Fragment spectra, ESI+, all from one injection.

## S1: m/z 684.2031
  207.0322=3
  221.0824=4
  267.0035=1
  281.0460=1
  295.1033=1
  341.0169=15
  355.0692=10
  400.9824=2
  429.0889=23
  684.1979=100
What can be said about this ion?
Reads as siloxane background ion. It comes off at 481 s.

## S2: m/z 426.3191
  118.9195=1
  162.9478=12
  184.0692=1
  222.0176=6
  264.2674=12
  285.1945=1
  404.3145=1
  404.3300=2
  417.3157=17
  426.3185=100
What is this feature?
Mass differences fit C6H10O5 to 264.2674. It comes off at 462 s.

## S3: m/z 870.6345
  184.0726=7
  687.5692=3
  811.5616=16 C47H81NaO7P+ loss of C3H9N
  812.6102=72
  870.6360=100 C50H90NNaO7P+ (precursor)
Which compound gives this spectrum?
Probably PC O-42:6, C50H90NO7P, as [M+Na]+. It comes off at 448 s.

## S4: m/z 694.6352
  100.1125=12 C6H14N+
  407.2551=2
  577.5737=9 C42H73+
  579.5336=100 C37H71O4+
  595.5908=3
  694.6337=39 C43H84NO5+ (precursor)
Annotation?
Ion formula probably C43H84NO5+. It comes off at 475 s.

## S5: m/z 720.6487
  83.0870=2
  100.1132=29 C6H14N+
  184.0742=1
  236.2366=1
  321.2101=1
  399.3269=1
  579.5346=8 C37H71O4+
  603.5863=3 C44H75+
  660.4984=2
  720.6498=100 C45H86NO5+ (precursor)
Best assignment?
Ion formula probably C45H86NO5+. It comes off at 478 s.
Chance of each structure for C45H85NO5 [M+H]+: CCCCCCCCC=CCCCCCCCC(=O)OCC(COCCN(CC)CC)OC(=O)CCCCCCCC=CCCCCCCCC 25% | not listed 75%

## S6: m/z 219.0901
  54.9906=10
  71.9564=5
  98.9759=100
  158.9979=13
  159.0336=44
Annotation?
Reads as metal adduct ion. It comes off at 461 s.

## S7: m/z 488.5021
  89.0597=12
  107.0700=31 C4H11O3+
  277.2171=5
  289.2762=14
  303.2905=9 C18H39O3+
  343.2006=5
  344.1923=5
  471.3329=14
  471.4788=29 C30H63O3+ loss of NH3
  488.5014=100 C30H66NO3+ (precursor)
Which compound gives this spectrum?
Ion formula probably C30H66NO3+. It comes off at 479 s.
Chance of each structure for C30H62O3 [M+NH4]+: 1-[2-(2-tridecoxyethoxy)ethoxy]tridecane, CCCCCCCCCCCCCOCCOCCOCCCCCCCCCCCCC 18% | CCCCCCCCCCCCCCCCCCCCCCCCCCOCCOCCO (in silico) 9% | 1-[2-(2-dodecoxyethoxy)ethoxy]tetradecane, CCCCCCCCCCCCCCOCCOCCOCCCCCCCCCCCC 3% | not listed 70%

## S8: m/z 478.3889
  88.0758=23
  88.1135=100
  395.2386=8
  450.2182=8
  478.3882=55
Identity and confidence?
Ion formula C29H52NO4+; adduct and structure open. This scan alone may not settle the call. It comes off at 449 s.

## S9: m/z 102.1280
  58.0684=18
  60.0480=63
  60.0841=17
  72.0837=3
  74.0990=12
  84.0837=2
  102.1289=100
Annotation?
Ion formula probably C6H16N+. It comes off at 487 s.

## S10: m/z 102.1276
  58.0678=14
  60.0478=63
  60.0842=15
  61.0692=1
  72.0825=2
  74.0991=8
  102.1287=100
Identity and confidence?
Ion formula probably C6H16N+. It comes off at 449 s.

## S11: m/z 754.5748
  205.1966=1
  271.2372=1
  363.2894=27 C23H39O3+
  391.3298=1
  392.2919=16 C20H43NO4P+
  486.2924=3
  613.5570=13 C41H73O3+
  695.5187=1
  736.5856=1
  754.5710=100 C43H81NO7P+ (precursor)
Annotation?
A weak lead: PE O-38:4, C43H80NO7P, [M+H]+. It comes off at 450 s.

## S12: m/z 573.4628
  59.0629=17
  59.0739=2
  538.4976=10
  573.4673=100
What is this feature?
Ion formula probably C35H66KO3+. This ion alone may not settle the call. It comes off at 449 s.

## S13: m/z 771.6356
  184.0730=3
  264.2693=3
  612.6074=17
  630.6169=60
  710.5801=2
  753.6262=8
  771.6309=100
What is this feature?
Mass differences fit H2O to 753.6262, C2H8NO4P to 630.6169. It comes off at 464 s.

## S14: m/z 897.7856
  264.2649=12
  618.6192=50 C41H80NO2+
  778.5915=9
  780.6717=100 C47H90NO7+
  798.6783=34 C47H92NO8+ loss of C6H13N
  798.7152=10 C48H96NO7+ loss of C5H9NO
  810.6063=26
  837.6665=29
  837.6944=14
  897.7938=24 C53H105N2O8+ (precursor)
What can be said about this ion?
Probably HexCer 47:2;O2, C53H101NO8, as [M+NH4]+. It comes off at 486 s.

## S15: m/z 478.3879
  88.0782=13
  88.1125=100 C5H14N+
  409.3239=3
  418.3322=6 C26H44NO3+ loss of C3H8O
  427.7999=5
  427.8200=3
  450.2153=5
  478.3873=64 C29H52NO4+ (precursor)
Which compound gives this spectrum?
Ion formula probably C29H52NO4+. This scan alone may not settle the call. It comes off at 472 s.

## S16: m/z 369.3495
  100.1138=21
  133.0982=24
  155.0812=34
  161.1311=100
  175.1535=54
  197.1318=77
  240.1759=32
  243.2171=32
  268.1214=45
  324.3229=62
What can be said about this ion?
Unassigned. It comes off at 477 s.

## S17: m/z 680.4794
  439.2036=5 C26H32O4P+
  495.2657=19 C30H40O4P+
  551.3278=26 C34H48O4P+
  607.3904=40 C38H56O4P+ loss of C4H11N
  663.4518=100 C42H64O4P+ loss of NH3
  680.4786=14 C42H67NO4P+ (precursor)
What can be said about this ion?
Likely Tris(2,4-di-tert-butylphenyl)phosphate, CC(C)(C)c1ccc(OP(=O)(Oc2ccc(C(C)(C)C)cc2C(C)(C)C)Oc2ccc(C(C)(C)C)cc2C(C)(C)C)c(C(C)(C)C)c1 (C42H63O4P, [M+NH4]+). Class: Organic phosphoric acids and derivatives. It comes off at 452 s.
Chance of each structure for C42H63O4P [M+NH4]+: Tris(2,4-di-tert-butylphenyl)phosphate, CC(C)(C)c1ccc(OP(=O)(Oc2ccc(C(C)(C)C)cc2C(C)(C)C)Oc2ccc(C(C)(C)C)cc2C(C)(C)C)c(C(C)(C)C)c1 73% | tris(3,5-ditert-butylphenyl) phosphate, CC(C)(C)c1cc(OP(=O)(Oc2cc(C(C)(C)C)cc(C(C)(C)C)c2)Oc2cc(C(C)(C)C)cc(C(C)(C)C)c2)cc(C(C)(C)C)c1 4% | not listed 23%

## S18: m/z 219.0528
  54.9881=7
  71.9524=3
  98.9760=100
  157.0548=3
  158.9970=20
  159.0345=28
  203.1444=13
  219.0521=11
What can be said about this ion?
Reads as metal adduct ion. It comes off at 474 s.

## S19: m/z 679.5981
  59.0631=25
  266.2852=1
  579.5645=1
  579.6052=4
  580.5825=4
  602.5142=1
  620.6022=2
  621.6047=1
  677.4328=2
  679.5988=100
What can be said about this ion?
Ion formula probably C41H79N2O5+. This ion alone may not settle the call. It comes off at 481 s.

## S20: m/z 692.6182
  83.0872=1
  100.1125=29 C6H14N+
  319.1954=1
  575.5463=1
  607.3989=2
  632.4490=1
  675.4679=1
  692.6179=100 C43H82NO5+ (precursor)
Identity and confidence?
C43H82NO5+; most likely C43H81NO5 as [M+H]+. No structure assigned. It comes off at 452 s.

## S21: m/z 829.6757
  184.0730=17 C5H15NO4P+
  638.5853=1
  649.6318=3 C46H81O+
  666.6399=1 C42H84NO4+
  667.6394=5
  770.4905=1
  811.6757=1
  821.6563=3
  822.6518=3
  829.6768=100 C47H94N2O7P+ (precursor)
What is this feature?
A weak lead: SM 42:2;O3, C47H93N2O7P, [M+H]+. It comes off at 453 s.

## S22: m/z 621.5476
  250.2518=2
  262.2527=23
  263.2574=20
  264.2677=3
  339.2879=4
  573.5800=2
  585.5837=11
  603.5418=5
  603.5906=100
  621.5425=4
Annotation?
Ion formula probably C39H73O5+. Some main peaks are unassigned, so the spectrum may be mixed. It comes off at 482 s.

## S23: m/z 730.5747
  184.0748=1
  294.3128=2
  308.2949=1
  339.2894=40 C21H39O3+
  367.3232=1
  392.2926=21 C20H43NO4P+
  462.2991=3 C23H45NO6P+
  589.5488=9
  589.5745=2
  730.5714=100 C41H81NO7P+ (precursor)
Which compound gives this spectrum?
A weak lead: PE O-36:2, C41H80NO7P, [M+H]+. It comes off at 462 s.

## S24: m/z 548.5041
  107.0493=19 C7H7O+
  149.0592=44 C9H9O2+
  163.1116=7 C11H15O+
  167.0697=24 C9H11O3+
  205.1219=4
  219.1723=4
  419.3510=92 C27H47O3+
  475.4134=100 C31H55O3+ loss of C4H11N
  531.4778=14 C35H63O3+ loss of NH3
  548.5024=80 C35H66NO3+ (precursor)
What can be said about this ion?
Likely Irganox 1076, CCCCCCCCCCCCCCCCCCOC(=O)CCc1cc(C(C)(C)C)c(O)c(C(C)(C)C)c1 or a close isomer (C35H62O3, [M+NH4]+). It comes off at 484 s.
Chance of each structure for C35H62O3 [M+NH4]+: Irganox 1076, CCCCCCCCCCCCCCCCCCOC(=O)CCc1cc(C(C)(C)C)c(O)c(C(C)(C)C)c1 39% | octadecyl 3-(2,3-ditert-butyl-4-hydroxyphenyl)propanoate, CCCCCCCCCCCCCCCCCCOC(=O)CCc1ccc(O)c(C(C)(C)C)c1C(C)(C)C 3% | not listed 58%

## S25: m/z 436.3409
  113.1335=6 C8H17+
  149.0245=57 C8H5O3+
  167.0394=14
  261.1475=11
  279.1537=18
  350.2179=8
  353.1784=9
  353.2010=8
  391.2844=84 C24H39O4+ loss of C2H7N
  436.3434=100 C26H46NO4+ (precursor)
What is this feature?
Ion formula probably C26H46NO4+. This spectrum alone may not be enough to confirm it. It comes off at 477 s.

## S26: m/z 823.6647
  640.6008=11
  764.5933=23 C43H84NNaO6P+ loss of C3H9N
  823.6656=100 C46H93N2NaO6P+ (precursor)
What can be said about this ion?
[M+Na]+ of SM 41:1;O2, C46H93N2O6P. It comes off at 483 s.

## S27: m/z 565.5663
  281.2891=4
  281.3045=1
  282.2797=26 C18H36NO+
  299.2892=1
  299.3092=6
  309.3230=11
  310.3094=28 C20H40NO+
  327.3367=10 C20H43N2O+
  563.8121=3
  565.5682=100 C36H73N2O2+ (precursor)
What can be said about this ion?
Likely N-[2-(hexadecanoylamino)ethyl]octadecanamide, CCCCCCCCCCCCCCCCCC(=O)NCCNC(=O)CCCCCCCCCCCCCCC or a close isomer (C36H72N2O2, [M+H]+). Class: Fatty Acyls. It comes off at 459 s.
Chance of each structure for C36H72N2O2 [M+H]+: N-[2-(hexadecanoylamino)ethyl]octadecanamide, CCCCCCCCCCCCCCCCCC(=O)NCCNC(=O)CCCCCCCCCCCCCCC 73% | not listed 27%

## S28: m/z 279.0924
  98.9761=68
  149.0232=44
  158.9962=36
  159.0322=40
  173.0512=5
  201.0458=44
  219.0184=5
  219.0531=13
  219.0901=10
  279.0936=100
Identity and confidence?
Ion formula C18H16OP+; adduct and structure open. Some main peaks are unassigned, so the spectrum may be mixed. It comes off at 456 s.

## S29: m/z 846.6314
  184.0714=2
  648.6315=1
  663.5685=3
  666.6379=3 C42H84NO4+
  684.6462=5
  759.5816=1
  787.5571=18 C45H81NaO7P+ loss of C3H9N
  788.6147=11
  788.6700=3
  846.6332=100 C48H90NNaO7P+ (precursor)
Best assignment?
C48H90NNaO7P+; most likely C48H90NO7P as [M+Na]+. No structure assigned. Class: Glycerophospholipids. It comes off at 476 s.

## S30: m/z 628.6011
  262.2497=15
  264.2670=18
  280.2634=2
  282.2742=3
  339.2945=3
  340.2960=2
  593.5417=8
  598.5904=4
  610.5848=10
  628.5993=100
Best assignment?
Ion formula C42H78NO2+; adduct and structure open. This ion alone may not settle the call. It comes off at 485 s.

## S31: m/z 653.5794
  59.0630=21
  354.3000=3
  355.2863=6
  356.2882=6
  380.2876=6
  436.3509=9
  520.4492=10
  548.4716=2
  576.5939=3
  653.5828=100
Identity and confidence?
Ion formula probably C39H77N2O5+. This ion alone may not settle the call. It comes off at 478 s.

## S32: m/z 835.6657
  652.5995=12
  776.5924=21 C44H84NNaO6P+ loss of C3H9N
  835.6642=100 C47H93N2NaO6P+ (precursor)
Best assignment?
[M+Na]+ of SM 42:2;O2, C47H93N2O6P. It comes off at 463 s.

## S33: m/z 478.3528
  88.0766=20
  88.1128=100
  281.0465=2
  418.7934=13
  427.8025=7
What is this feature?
Low-mass fragments fit 88.1128 C5H14N+, 88.0766 C4H10NO+. Tentative formulas, best first: C28H48NO5+ 0.46. It comes off at 482 s.

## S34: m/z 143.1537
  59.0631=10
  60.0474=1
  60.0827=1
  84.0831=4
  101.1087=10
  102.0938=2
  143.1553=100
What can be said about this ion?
Ion formula probably C8H19N2+. This spectrum alone may not be enough to confirm it. It comes off at 456 s.

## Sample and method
Source: Homo sapiens
Run details: treatment: rest; method: reversed-phase LC-MS, positive mode, QTOF; clinical group: scleroderma, high risk, borderline pulmonary pressures; material: plasma
Dataset: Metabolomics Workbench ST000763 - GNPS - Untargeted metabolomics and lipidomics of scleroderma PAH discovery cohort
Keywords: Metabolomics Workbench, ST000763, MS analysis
